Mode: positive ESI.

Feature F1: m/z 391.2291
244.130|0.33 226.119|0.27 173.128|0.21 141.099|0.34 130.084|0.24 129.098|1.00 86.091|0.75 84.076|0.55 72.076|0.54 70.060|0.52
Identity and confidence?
Unassigned. Elutes at 2.9 min.

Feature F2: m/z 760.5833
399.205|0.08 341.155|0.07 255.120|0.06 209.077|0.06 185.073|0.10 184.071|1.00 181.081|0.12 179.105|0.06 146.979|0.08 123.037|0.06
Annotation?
Tentative composition C42H83NO8P+. A better scan would help confirm this. Elutes at 13.8 min.

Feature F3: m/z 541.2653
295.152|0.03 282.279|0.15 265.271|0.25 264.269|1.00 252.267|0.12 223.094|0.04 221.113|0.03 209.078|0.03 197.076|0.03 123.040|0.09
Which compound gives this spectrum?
Tentative composition C27H41O11+. The call may need more than this one scan. Some main peaks are unassigned, so the spectrum may be mixed. Elutes at 13.0 min.

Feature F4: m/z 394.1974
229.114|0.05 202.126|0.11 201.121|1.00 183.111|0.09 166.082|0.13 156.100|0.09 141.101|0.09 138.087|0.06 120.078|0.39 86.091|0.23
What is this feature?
The ion is C19H28N3O6+. A better scan would help confirm this. Elutes at 4.0 min.

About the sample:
Organism or sample type: Homo sapiens
MS platform: maXis
Study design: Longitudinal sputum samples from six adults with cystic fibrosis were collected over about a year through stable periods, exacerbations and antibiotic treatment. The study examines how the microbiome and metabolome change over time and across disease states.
Clinical group: cystic fibrosis
Method: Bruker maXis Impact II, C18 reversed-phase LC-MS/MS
Material: sputum
Extract: ethyl acetate and methanol
Data set: Longitudinal CF Sputum Samples
